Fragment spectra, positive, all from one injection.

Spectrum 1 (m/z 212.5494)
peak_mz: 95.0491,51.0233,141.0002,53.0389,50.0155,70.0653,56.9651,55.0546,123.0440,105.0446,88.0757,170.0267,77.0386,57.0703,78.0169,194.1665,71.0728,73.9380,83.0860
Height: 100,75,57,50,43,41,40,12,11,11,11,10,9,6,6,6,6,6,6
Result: No annotation. RT = 252 s

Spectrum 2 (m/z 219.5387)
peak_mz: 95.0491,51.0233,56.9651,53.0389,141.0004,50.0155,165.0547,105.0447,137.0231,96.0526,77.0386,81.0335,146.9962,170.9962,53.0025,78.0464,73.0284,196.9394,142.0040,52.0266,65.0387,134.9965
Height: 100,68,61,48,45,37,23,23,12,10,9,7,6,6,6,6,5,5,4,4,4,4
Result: Not annotated. RT = 268 s

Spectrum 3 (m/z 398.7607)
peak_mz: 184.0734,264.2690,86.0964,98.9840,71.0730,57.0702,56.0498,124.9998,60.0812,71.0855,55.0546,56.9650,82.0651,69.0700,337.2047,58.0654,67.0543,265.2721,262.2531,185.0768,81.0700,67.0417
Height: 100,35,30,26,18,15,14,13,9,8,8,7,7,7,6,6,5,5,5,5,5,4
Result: Low-mass fragments fit 86.0964 C5H12N+, 82.0651 C5H8N+, 71.0855 C5H11+, 69.0700 C5H9+, 67.0543 C5H7+, 60.0812 C3H10N+, 58.0654 C3H8N+, 57.0702 C4H9+, 56.0498 C3H6N+, 55.0546 C4H7+. RT = 910 s

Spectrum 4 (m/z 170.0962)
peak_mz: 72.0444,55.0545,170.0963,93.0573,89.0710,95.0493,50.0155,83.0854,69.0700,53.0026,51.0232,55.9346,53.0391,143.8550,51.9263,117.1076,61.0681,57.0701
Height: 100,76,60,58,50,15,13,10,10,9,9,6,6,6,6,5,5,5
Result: Composition C12H12N+; not identified further. RT = 899 s

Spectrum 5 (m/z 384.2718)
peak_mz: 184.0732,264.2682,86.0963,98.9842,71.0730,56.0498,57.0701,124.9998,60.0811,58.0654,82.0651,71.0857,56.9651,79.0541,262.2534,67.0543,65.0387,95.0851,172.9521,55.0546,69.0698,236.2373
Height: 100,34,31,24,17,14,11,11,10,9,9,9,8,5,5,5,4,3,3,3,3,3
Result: Low-mass fragments fit 86.0963 C5H12N+, 82.0651 C5H8N+, 79.0541 C6H7+, 71.0857 C5H11+, 60.0811 C3H10N+, 58.0654 C3H8N+, 57.0701 C4H9+, 56.0498 C3H6N+. RT = 730 s

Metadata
Species: Homo sapiens
Acquired on: Q Exactive
Run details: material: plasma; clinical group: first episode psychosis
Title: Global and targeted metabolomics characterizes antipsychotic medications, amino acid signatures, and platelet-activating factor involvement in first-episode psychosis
